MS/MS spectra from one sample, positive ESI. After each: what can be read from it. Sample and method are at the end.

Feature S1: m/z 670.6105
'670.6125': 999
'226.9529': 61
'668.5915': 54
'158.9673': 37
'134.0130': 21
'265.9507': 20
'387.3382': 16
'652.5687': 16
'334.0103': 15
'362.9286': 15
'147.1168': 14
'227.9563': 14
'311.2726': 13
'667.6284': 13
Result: Reads as inorganic or metal-containing ion. Confidence 0.65. It comes off at 686 s.

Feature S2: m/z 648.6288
'264.2686': 999 C18H34N+
'282.2727': 145
'265.2718': 144
'252.2677': 86 C17H34N+
'226.9530': 64
'158.9666': 59
'283.2742': 35
'631.6017': 27
'254.2491': 27
'253.2699': 27
'365.3544': 27
'176.0610': 26
'630.6613': 24
'267.2805': 23
Result: Best ion formula, uncertain: C42H82NO3+. A better scan would help confirm this. Confidence 0.71. It comes off at 690 s.

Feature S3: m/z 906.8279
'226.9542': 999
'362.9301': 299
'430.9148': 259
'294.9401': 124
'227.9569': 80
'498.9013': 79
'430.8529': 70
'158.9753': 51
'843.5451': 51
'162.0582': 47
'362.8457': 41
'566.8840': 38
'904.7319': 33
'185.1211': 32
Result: Likely salt cluster ion: C13H13O26Na14+. A better scan would help confirm this. Confidence 0.78. It comes off at 703 s.

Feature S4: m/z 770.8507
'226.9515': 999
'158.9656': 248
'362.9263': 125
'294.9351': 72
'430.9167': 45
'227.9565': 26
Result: Likely salt cluster ion: C11H7O18F6Na10+. A better scan would help confirm this. Confidence 0.88. It comes off at 708 s.

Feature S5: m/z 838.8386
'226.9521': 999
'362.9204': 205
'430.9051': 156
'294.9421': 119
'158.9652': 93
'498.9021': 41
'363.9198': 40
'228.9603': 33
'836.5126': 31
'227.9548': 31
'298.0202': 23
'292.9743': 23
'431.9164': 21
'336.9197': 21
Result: Likely salt cluster ion: C12H8O20F6Na11+. Confidence 0.89. It comes off at 708 s.

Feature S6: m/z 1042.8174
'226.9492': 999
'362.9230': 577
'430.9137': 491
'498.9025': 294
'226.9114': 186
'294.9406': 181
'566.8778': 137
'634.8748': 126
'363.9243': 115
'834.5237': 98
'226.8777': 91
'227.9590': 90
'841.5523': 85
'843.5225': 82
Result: Likely salt cluster ion: C15H13O28F3Na15+. Confidence 0.95. It comes off at 711 s.

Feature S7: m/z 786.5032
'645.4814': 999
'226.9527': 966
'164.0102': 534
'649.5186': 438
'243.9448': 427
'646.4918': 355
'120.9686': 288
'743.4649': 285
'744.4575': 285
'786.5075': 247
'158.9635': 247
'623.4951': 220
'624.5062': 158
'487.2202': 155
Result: Best ion formula, uncertain: C43H74NNaO8P+. It comes off at 728 s.

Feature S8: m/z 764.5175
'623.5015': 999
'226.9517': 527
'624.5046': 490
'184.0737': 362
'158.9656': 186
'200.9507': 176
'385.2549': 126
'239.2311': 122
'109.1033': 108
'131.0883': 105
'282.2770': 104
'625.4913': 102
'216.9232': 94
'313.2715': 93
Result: The ion is C43H75NO8P+. A better scan would help confirm this. It comes off at 730 s.

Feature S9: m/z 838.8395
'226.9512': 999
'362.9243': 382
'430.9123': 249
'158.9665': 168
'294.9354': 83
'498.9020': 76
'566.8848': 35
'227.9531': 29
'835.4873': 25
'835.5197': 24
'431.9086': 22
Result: Likely salt cluster ion: C12H8O20F6Na11+. Confidence 0.89. It comes off at 733 s.

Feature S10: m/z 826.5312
'643.4695': 999
'146.9832': 619 C4H4O4P+
'226.9511': 605
'184.0741': 477 C5H15NO4P+
'767.4681': 373 C45H68O8P+
'644.4655': 290
'621.4910': 227
'768.4720': 175
'643.3879': 158
'767.4000': 116
'352.8944': 115
'404.9085': 115
'158.9683': 113 CH4O7P+
'513.2319': 107
Result: Probably PC 40:9;O, C48H78NO9P, as [M+H-H2O]+. A better scan would help confirm this. Confidence 0.70. It comes off at 737 s.

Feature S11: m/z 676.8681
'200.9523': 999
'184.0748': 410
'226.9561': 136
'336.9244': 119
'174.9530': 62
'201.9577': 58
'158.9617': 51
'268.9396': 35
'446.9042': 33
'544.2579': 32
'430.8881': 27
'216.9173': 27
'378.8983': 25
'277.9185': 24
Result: Reads as inorganic or metal-containing ion. Confidence 0.80. It comes off at 738 s.

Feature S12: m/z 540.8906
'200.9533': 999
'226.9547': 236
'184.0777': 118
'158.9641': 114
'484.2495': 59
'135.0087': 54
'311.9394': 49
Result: Reads as inorganic or metal-containing ion. Confidence 0.80. It comes off at 738 s.

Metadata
Source given for the study: animalia
Mass spectrometer: maXis
Preparation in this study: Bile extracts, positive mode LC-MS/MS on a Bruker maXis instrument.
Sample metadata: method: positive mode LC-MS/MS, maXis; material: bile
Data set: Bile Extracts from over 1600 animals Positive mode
